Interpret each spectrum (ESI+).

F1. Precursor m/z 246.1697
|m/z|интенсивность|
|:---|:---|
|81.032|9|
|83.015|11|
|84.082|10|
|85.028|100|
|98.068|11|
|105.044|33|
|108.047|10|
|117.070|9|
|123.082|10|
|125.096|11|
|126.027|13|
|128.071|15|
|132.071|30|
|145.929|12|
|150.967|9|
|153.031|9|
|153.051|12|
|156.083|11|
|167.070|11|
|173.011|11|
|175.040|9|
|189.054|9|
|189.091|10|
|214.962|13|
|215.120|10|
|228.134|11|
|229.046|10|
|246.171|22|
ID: Ion formula probably C12H24NO4+. Much of the strong signal is not assigned to this ion. Retention time: 2.2 min.

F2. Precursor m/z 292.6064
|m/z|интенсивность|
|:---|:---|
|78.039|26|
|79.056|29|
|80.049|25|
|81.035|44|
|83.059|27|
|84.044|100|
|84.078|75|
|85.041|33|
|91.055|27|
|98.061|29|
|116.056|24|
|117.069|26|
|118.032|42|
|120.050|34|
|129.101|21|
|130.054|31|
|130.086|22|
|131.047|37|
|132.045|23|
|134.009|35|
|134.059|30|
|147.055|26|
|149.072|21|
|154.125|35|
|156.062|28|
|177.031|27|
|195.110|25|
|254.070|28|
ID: By mass alone: 91.055 C7H7+, 85.041 C3H5N2O+, 79.056 C6H7+. Retention time: 2.2 min.

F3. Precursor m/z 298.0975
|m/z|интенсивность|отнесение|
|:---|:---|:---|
|80.049|5|C5H6N+|
|83.052|3||
|84.081|5|C5H10N+|
|86.099|9||
|91.054|7|C7H7+|
|94.039|3||
|94.065|6|C6H8N+|
|95.071|4||
|103.056|6|C5H11S+|
|110.073|6||
|117.074|4||
|118.069|4|C5H12NS+|
|119.043|6||
|119.062|10||
|121.083|3||
|122.059|5|C7H8NO+|
|133.087|3||
|136.061|100|C5H6N5+|
|137.059|5|C8H9O2+|
|138.125|3||
|145.068|4||
|160.106|3||
|162.105|14||
|205.090|6||
|208.109|7|C10H14N3O2+|
|238.110|3||
|268.125|7||
|298.101|5||
ID: Ion formula probably C11H16N5O3S+. (p = 0.68). Retention time: 2.3 min.
Chance of each structure for C11H15N5O3S [M+H]+: 5'-methylthioadenosine, CSCC1OC(n2cnc3c(N)ncnc32)C(O)C1O 0.07; CSC1C(O)C(CO)OC1n1cnc2c(N)ncnc21 0.04; other 0.89

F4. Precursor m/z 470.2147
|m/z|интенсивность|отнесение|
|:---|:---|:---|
|79.055|10|C6H7+|
|81.034|8|C5H5O+|
|81.068|5|C6H9+|
|84.045|26|C4H6NO+|
|84.080|31|C5H10N+|
|86.096|100|C5H12N+|
|87.099|6||
|95.051|5||
|98.983|10|H4O4P+|
|103.053|7|C8H7+|
|104.107|45|C5H14NO+|
|105.044|5||
|110.071|23||
|112.086|6||
|117.071|7|C9H9+|
|120.081|31|C8H10N+|
|121.062|5||
|125.000|54|C2H6O4P+|
|126.027|8||
|129.101|8||
|135.044|5|C8H7O2+|
|136.058|5||
|136.077|6|C8H10NO+|
|156.079|5||
|166.064|5||
|184.073|98|C5H15NO4P+|
|185.101|8||
|420.176|21|C18H31NO8P+|
ID: Tentatively the lipid PC 11:1;O2 (C19H36NO10P, [M+H]+). (p = 0.61). Retention time: 2.3 min.

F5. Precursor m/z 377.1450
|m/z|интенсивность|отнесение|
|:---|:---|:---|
|80.050|9|C5H6N+|
|81.033|15|C5H5O+|
|84.046|10||
|84.082|36|C5H10N+|
|86.097|18|C5H12N+|
|93.069|10|C7H9+|
|103.052|9||
|105.067|13|C3H9N2O2+|
|106.069|9||
|107.079|9||
|110.070|12|C5H8N3+|
|120.081|15|C8H10N+|
|129.060|13||
|132.053|9||
|136.073|12|C3H10N3O3+|
|137.046|12|C5H5N4O+|
|143.005|10||
|145.075|15|C9H9N2+|
|163.033|12||
|171.076|16|C7H11N2O3+|
|172.087|46|C10H10N3+|
|198.066|53|C11H8N3O+|
|200.077|14||
|216.079|11|C16H10N+|
|243.087|100||
|244.092|14||
|285.092|9||
|377.146|70|precursor|
ID: Likely Riboflavin, Cc1cc2nc3c(=O)[nH]c(=O)nc-3n(CC(O)C(O)C(O)CO)c2cc1C (C17H20N4O6, [M+H]+). Likely class: Pteridines and derivatives. (p = 0.76). Retention time: 2.3 min.
Chance of each structure for C17H20N4O6 [M+H]+: Riboflavin, Cc1cc2nc3c(=O)[nH]c(=O)nc-3n(CC(O)C(O)C(O)CO)c2cc1C 0.76; Cc1cc2nc3[nH]c(=O)n(CC(O)C(O)C(O)CO)c(=O)c3nc2cc1C 0.07; Cc1cc2nc(-c3nnco3)c(=O)n(CC(O)C(O)C(O)CO)c2cc1C 0.07; Cc1ccc2c(nc3c(=O)[nH]c(=O)nc-3n2CC(O)C(O)C(O)CO)c1C 0.03; other 0.07

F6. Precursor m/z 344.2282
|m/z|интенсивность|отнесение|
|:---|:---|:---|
|79.055|19|C6H7+|
|80.051|21||
|83.050|33|C5H7O+|
|83.058|35||
|84.044|35||
|84.081|25||
|86.097|95||
|87.041|18||
|89.060|100|C4H9O2+|
|90.055|31||
|91.059|41||
|97.063|22|C6H9O+|
|105.074|25||
|110.071|48||
|116.072|19||
|126.025|19||
|127.028|25||
|128.063|39||
|132.077|30||
|133.065|24|C9H9O+|
|133.085|21|C6H13O3+|
|145.067|25||
|159.076|28||
|164.044|18||
|182.056|19||
|213.111|19|C11H17O4+|
|324.157|18||
|327.200|29|C14H31O8+|
ID: Ion formula probably C14H34NO8+. A better scan would help confirm this. (p = 0.87). Retention time: 2.3 min.

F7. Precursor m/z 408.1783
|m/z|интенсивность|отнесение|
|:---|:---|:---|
|79.054|10|C6H7+|
|81.032|7|C5H5O+|
|81.070|12|C6H9+|
|84.081|28|C5H10N+|
|85.037|10||
|86.096|78|C5H12N+|
|87.101|5||
|91.055|19|C7H7+|
|95.050|6|C6H7O+|
|98.984|13|H4O4P+|
|104.108|21|C5H14NO+|
|105.049|8||
|107.051|5||
|110.071|18||
|119.086|7|C9H11+|
|120.083|15||
|123.079|7||
|125.000|51|C2H6O4P+|
|129.103|9||
|133.066|6|C9H9O+|
|143.007|9||
|166.102|5||
|184.073|100|C5H15NO4P+|
|185.078|5||
|185.098|5|C13H13O+|
|204.035|5||
|213.090|6||
|408.182|15|precursor|
ID: Ion formula probably C17H31NO8P+. (p = 0.70). Retention time: 2.3 min.

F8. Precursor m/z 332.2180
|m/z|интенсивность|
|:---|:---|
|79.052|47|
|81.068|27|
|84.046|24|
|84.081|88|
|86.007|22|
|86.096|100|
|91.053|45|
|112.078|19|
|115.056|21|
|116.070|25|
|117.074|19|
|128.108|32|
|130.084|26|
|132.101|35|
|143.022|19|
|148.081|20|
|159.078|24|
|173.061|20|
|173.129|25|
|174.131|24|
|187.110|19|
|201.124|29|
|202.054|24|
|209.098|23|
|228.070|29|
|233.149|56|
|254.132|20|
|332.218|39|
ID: By mass alone: 116.070 C5H10NO2+, 86.096 C5H12N+, 84.081 C5H10N+. Ranked ion formulas (unconfirmed): C15H30N3O5+ (60% of fragment height). Retention time: 2.3 min.

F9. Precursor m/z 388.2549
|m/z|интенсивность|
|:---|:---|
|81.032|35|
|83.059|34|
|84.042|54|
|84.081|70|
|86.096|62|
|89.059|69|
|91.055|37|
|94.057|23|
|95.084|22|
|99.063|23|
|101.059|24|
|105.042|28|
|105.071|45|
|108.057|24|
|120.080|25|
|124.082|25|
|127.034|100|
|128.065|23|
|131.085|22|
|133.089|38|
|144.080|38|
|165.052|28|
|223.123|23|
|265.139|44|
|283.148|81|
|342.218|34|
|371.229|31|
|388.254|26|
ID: Composition C16H38NO9+; not identified further. A better scan would help confirm this. Retention time: 2.3 min.

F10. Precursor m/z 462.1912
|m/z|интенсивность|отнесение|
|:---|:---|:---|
|76.022|100|C2H6NS+|
|80.050|12|C5H6N+|
|81.034|13|C5H5O+|
|83.057|13||
|84.045|97|C4H6NO+|
|84.080|46|C5H10N+|
|85.041|19|C3H5N2O+|
|86.097|59|C5H12N+|
|86.990|13|C3H3OS+|
|91.053|15|C7H7+|
|93.069|21|C7H9+|
|104.108|19|C5H14NO+|
|105.070|17|C8H9+|
|110.069|22||
|115.020|17|C5H7OS+|
|116.016|46|C4H6NOS+|
|120.082|27|C8H10N+|
|125.000|14|C4HN2O3+|
|125.030|25||
|129.103|21|C6H13N2O+|
|130.051|33|C5H8NO3+|
|141.104|11|C7H13N2O+|
|142.034|18|C2H8NO6+|
|162.022|36|C5H8NO3S+|
|179.048|18||
|184.073|21|C4H14N3O3S+|
|187.063|16||
|212.110|11|C11H18NOS+|
ID: Ion formula probably C19H32N3O8S+. Likely class: Carboxylic acids and derivatives. (p = 0.76). Retention time: 2.3 min.

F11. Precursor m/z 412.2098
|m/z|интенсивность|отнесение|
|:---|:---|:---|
|76.023|2||
|79.053|3||
|81.033|3||
|84.043|3||
|84.081|3||
|85.065|3||
|86.097|71|C5H12N+|
|87.098|5||
|91.054|3||
|93.071|2||
|95.084|4||
|98.985|21|H4O4P+|
|104.108|35|C5H14NO+|
|109.100|3||
|110.069|5||
|120.078|2||
|124.999|64|C2H6O4P+|
|126.002|2||
|127.032|3||
|136.085|2||
|166.065|3||
|184.073|100|C5H15NO4P+|
|185.077|6||
|229.143|4|C12H21O4+|
|258.111|3||
|394.205|3||
|412.211|22|precursor|
ID: Tentatively the lipid LPC 9:1;O (C17H34NO8P, [M+H]+). (p = 0.51). Retention time: 2.3 min.

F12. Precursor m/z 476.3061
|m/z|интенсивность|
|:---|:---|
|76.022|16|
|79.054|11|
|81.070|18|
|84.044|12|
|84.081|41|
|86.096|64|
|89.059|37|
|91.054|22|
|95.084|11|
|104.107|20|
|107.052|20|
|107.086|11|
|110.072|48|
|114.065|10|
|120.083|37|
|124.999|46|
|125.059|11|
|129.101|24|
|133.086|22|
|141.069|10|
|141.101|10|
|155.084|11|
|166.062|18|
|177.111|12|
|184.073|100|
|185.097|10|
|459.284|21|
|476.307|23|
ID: By mass alone: 114.065 C4H8N3O+, 107.086 C8H11+, 104.107 C5H14NO+, 89.059 C4H9O2+, 86.096 C5H12N+, 84.081 C5H10N+, 81.070 C6H9+. Retention time: 2.4 min.

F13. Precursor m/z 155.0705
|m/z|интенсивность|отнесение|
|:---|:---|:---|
|81.034|100|C5H5O+|
|81.069|6|C6H9+|
|82.012|10||
|82.039|6||
|90.945|4||
|93.069|9|C7H9+|
|94.062|5||
|95.049|8|C6H7O+|
|110.963|11||
|111.015|5||
|111.048|4||
|118.066|8||
|122.059|11||
|129.073|8||
|132.042|8||
|136.115|9||
|139.063|8||
ID: Likely formula C8H10O3 ([M+H]+, ion C8H11O3+). (p = 0.89). Retention time: 2.4 min.
Chance of each structure for C8H10O3 [M+H]+: Furfuryl propionate, CCC(=O)OCc1ccco1 0.36; methyl 3-(furan-3-yl)propanoate, COC(=O)CCc1ccoc1 0.09; 3-(oxiran-2-ylmethoxymethyl)furan, c1cc(COCC2CO2)co1 0.04; other 0.51

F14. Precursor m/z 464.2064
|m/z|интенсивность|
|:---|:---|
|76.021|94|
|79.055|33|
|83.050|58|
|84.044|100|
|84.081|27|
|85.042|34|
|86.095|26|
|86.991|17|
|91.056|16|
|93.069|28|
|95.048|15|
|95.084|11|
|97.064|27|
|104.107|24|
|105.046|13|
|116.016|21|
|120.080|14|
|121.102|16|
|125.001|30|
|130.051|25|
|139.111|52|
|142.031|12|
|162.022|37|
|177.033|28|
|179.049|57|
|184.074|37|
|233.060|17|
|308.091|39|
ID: By mass alone: 121.102 C9H13+, 104.107 C5H14NO+, 86.095 C5H12N+, 84.081 C5H10N+, 79.055 C6H7+. Ranked ion formulas (unconfirmed): C19H34N3O8S+ (95% of fragment height). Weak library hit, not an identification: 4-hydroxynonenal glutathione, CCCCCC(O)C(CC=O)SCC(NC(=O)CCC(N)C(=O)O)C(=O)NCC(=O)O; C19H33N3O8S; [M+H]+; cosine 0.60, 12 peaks. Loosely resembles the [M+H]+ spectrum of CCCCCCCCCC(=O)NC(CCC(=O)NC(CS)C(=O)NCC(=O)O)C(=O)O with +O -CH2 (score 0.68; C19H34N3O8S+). Retention time: 2.4 min.

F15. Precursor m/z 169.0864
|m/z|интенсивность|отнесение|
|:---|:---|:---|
|79.053|43|C6H7+|
|80.048|8||
|80.064|13||
|81.034|100|C5H5O+|
|81.071|49||
|81.959|9||
|84.959|7||
|91.053|78|C7H7+|
|92.058|21||
|93.066|6||
|94.075|11||
|95.049|77|C6H7O+|
|96.054|12||
|107.046|13||
|107.090|21||
|109.102|9||
|111.043|8|C6H7O2+|
|119.048|10|C8H7O+|
|123.082|32||
|126.052|11||
|128.065|11||
|136.014|13||
|137.017|13||
|137.061|31||
ID: Likely formula C9H12O3 ([M+H]+, ion C9H13O3+). A better scan would help confirm this. (p = 0.80). Retention time: 2.4 min.
Chance of each structure for C9H12O3 [M+H]+: 3-Phenoxypropane-1,2-diol, OCC(O)COc1ccccc1 0.08; methyl (1S,2S)-2-ethenyl-5-oxocyclopentane-1-carboxylate, C=CC1CCC(=O)C1C(=O)OC 0.05; methyl (E)-3-(3-oxocyclopentyl)prop-2-enoate, COC(=O)C=CC1CCC(=O)C1 0.05; other 0.82

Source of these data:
Sample origin: Mus musculus
Mass spectrometer: maXis
Run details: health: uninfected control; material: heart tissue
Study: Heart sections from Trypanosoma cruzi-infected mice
